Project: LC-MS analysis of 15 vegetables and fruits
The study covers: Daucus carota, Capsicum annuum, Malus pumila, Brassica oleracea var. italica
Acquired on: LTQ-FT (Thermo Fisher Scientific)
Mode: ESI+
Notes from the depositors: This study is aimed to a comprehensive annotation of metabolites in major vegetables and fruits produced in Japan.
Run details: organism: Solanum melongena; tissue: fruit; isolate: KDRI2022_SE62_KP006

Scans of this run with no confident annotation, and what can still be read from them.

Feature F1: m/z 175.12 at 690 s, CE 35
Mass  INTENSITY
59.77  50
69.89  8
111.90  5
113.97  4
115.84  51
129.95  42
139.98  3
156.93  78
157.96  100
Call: Tentative composition C6H15N4O2+. This spectrum alone may not be enough to confirm it.

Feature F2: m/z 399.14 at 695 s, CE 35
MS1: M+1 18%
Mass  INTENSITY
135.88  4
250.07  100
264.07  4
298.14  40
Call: Tentative composition C15H23N6O5S+. This spectrum alone may not be enough to confirm it.
Structure candidates for C15H23N6O5S [M+H]+, most likely first: S-adenosyl-L-methionine, C[S+](CCC(N)C(=O)O)CC1OC(n2cnc3c(N)ncnc32)C(O)C1O (30%); none of these (70%)

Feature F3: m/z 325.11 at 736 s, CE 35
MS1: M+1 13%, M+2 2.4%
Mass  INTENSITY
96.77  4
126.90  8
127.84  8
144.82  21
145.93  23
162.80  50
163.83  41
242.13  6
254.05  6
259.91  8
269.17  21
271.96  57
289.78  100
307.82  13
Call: Tentative composition C12H21O10+. This spectrum alone may not be enough to confirm it.

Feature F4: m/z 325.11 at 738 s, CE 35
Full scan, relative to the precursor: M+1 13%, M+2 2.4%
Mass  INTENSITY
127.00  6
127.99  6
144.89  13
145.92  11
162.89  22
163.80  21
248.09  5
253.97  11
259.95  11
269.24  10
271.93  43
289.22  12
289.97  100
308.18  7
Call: Tentative composition C12H21O10+. This spectrum alone may not be enough to confirm it.

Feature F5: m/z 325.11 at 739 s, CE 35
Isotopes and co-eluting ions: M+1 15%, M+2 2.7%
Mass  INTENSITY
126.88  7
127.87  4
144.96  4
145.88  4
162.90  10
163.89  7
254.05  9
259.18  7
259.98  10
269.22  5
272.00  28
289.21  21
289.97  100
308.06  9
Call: Tentative composition C12H21O10+. This spectrum alone may not be enough to confirm it.

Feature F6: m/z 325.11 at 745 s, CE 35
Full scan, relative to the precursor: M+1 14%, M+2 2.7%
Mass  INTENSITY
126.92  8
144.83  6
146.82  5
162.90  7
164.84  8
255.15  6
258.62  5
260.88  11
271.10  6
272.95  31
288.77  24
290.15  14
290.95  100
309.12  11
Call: Tentative composition C12H21O10+. This spectrum alone may not be enough to confirm it.

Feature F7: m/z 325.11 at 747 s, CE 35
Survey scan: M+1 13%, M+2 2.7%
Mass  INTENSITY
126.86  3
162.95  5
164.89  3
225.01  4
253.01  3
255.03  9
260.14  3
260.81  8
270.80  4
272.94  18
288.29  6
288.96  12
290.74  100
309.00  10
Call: Tentative composition C12H21O10+. This spectrum alone may not be enough to confirm it.

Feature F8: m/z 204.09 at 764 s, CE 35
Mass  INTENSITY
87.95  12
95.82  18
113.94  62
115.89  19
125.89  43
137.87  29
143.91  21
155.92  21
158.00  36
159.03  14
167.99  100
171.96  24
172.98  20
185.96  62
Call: Tentative composition C8H14NO5+. This spectrum alone may not be enough to confirm it.

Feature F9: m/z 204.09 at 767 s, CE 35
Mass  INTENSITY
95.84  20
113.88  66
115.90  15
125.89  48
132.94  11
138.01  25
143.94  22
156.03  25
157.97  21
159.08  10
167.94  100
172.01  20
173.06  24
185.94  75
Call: Tentative composition C8H14NO5+. This spectrum alone may not be enough to confirm it.

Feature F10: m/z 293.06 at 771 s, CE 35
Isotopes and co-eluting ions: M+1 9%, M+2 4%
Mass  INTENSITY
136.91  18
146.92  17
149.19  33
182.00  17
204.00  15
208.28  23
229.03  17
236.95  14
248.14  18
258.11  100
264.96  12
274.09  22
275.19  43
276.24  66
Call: Tentative composition C12H14NaO7+. This spectrum alone may not be enough to confirm it.

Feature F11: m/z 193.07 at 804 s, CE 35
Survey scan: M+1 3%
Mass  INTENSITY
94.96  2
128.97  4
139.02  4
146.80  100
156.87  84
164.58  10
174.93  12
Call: Tentative composition C7H13O6+. This spectrum alone may not be enough to confirm it.

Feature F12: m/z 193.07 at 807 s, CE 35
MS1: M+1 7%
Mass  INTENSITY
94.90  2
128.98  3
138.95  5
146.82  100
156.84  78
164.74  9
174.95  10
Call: Tentative composition C7H13O6+. This spectrum alone may not be enough to confirm it.

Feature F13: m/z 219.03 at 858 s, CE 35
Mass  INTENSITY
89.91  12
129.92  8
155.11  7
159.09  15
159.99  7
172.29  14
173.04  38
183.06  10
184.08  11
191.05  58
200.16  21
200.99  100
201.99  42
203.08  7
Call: Tentative composition C6H12KO6+. This spectrum alone may not be enough to confirm it.

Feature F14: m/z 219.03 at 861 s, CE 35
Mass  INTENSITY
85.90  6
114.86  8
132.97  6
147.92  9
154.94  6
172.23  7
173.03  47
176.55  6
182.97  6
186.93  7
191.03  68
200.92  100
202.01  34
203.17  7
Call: Tentative composition C9H8NaO5+. This spectrum alone may not be enough to confirm it.

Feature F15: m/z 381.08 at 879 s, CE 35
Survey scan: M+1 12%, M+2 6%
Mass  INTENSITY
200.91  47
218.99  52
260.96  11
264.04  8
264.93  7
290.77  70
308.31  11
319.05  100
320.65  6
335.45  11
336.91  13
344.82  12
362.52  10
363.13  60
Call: Tentative composition C15H18NaO10+. This spectrum alone may not be enough to confirm it.

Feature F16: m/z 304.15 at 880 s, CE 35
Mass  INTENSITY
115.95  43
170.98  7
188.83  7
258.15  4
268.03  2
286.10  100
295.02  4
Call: Tentative composition C12H22N3O6+. This spectrum alone may not be enough to confirm it.

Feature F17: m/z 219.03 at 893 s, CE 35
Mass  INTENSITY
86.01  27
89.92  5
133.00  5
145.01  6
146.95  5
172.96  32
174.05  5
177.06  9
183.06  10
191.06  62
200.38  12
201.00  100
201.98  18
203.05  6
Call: Tentative composition C9H8NaO5+. This spectrum alone may not be enough to confirm it.

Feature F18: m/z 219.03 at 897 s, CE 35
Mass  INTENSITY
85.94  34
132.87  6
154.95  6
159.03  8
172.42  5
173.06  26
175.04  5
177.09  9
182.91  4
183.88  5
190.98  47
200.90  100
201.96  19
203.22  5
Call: Tentative composition C9H8NaO5+. This spectrum alone may not be enough to confirm it.

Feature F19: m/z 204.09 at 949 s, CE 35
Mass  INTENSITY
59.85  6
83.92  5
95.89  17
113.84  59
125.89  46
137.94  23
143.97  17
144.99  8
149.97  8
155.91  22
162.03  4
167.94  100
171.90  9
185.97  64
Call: Tentative composition C8H14NO5+. This spectrum alone may not be enough to confirm it.

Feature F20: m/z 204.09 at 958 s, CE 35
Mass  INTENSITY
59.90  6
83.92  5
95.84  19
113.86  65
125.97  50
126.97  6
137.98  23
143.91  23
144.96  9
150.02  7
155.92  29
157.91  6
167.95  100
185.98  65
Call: Tentative composition C8H14NO5+. This spectrum alone may not be enough to confirm it.

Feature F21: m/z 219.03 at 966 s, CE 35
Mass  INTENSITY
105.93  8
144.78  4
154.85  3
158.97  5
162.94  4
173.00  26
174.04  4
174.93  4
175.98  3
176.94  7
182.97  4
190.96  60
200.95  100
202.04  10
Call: Tentative composition C9H8NaO5+. This spectrum alone may not be enough to confirm it.

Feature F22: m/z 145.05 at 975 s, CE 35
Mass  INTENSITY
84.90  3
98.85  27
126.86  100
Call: Tentative composition C6H9O4+. This spectrum alone may not be enough to confirm it.

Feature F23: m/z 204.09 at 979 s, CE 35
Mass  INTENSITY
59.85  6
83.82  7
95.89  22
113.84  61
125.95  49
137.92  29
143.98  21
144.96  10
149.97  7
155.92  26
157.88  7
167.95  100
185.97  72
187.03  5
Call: Tentative composition C8H14NO5+. This spectrum alone may not be enough to confirm it.

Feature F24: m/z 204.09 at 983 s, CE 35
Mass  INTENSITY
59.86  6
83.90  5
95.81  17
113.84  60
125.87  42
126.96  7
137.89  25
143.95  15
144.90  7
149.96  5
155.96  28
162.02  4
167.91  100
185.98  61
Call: Tentative composition C8H14NO5+. This spectrum alone may not be enough to confirm it.

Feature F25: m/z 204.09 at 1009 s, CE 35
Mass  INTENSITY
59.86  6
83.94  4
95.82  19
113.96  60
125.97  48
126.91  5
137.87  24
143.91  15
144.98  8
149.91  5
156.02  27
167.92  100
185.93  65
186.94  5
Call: Tentative composition C8H14NO5+. This spectrum alone may not be enough to confirm it.

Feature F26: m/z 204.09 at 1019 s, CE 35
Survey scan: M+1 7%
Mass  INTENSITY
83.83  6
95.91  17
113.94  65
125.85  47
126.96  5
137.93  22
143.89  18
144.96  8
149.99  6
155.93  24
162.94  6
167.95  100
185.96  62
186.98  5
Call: Tentative composition C8H14NO5+. This spectrum alone may not be enough to confirm it.

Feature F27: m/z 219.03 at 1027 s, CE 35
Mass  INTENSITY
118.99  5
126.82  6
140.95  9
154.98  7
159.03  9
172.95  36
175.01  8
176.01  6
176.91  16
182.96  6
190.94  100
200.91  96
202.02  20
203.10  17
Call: Tentative composition C6H12KO6+. This spectrum alone may not be enough to confirm it.

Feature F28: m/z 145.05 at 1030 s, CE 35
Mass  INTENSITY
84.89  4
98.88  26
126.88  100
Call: Tentative composition C6H9O4+. This spectrum alone may not be enough to confirm it.

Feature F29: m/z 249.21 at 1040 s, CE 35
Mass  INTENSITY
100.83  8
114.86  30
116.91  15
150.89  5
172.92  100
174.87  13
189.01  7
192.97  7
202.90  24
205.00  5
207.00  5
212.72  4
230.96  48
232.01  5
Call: Tentative composition C13H29O4+. This spectrum alone may not be enough to confirm it.
